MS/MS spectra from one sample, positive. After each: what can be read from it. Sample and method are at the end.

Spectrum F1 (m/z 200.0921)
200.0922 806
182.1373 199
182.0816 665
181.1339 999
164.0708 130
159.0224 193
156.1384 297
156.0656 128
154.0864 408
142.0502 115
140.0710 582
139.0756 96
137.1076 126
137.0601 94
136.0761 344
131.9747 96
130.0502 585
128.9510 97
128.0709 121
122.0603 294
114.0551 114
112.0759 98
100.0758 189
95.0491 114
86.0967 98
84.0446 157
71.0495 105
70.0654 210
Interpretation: Precursor loses H2O to 182.0816, CH2O2 to 154.0864, C2H4O2 to 140.0710, CH2O2 + H2O to 136.0761. Fragments: 182.0816 C9H12NO3+, 154.0864 C8H12NO2+, 140.0710 C7H10NO2+, 136.0761 C8H10NO+, 130.0502 C5H8NO3+, 122.0603 C7H8NO+. Ion formula C9H14NO4+; adduct and structure open. (p = 0.98). Eluted at 0.6 min.

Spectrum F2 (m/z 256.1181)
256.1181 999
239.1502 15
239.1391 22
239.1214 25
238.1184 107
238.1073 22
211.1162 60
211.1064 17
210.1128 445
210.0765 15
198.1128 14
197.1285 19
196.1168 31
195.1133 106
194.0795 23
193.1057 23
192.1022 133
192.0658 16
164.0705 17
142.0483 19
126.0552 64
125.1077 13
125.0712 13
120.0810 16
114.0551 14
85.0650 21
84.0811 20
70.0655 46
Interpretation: Precursor loses CH2O2 to 210.1128, CH2O2 + H2O to 192.1022. Fragments: 238.1073 C12H16NO4+, 210.1128 C11H16NO3+, 192.1022 C11H14NO2+, 126.0552 C6H8NO2+, 85.0650 C5H9O+, 70.0655 C4H8N+. Likely formula C12H17NO5 ([M+H]+, ion C12H18NO5+). (p = 0.88). Eluted at 0.6 min.

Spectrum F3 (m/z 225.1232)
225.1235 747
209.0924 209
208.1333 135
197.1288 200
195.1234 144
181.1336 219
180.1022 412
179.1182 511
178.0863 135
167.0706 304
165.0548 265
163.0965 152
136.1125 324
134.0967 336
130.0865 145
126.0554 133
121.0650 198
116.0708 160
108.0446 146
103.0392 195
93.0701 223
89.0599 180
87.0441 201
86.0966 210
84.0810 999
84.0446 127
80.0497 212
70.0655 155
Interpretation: Precursor loses CO to 197.1288, CO2 to 181.1336, CH3NO to 180.1022, CH2O2 to 179.1182. Ion formula probably C11H17N2O3+. A better scan would help confirm this. (p = 0.81). Eluted at 0.6 min.

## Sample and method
Organism: Homo sapiens
Acquired on: Q Exactive
Study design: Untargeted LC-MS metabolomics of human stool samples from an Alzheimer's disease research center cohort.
Material: stool
Study: U19 Stanford ADRC Samples
Tags: metabolomics, stool samples
Accession: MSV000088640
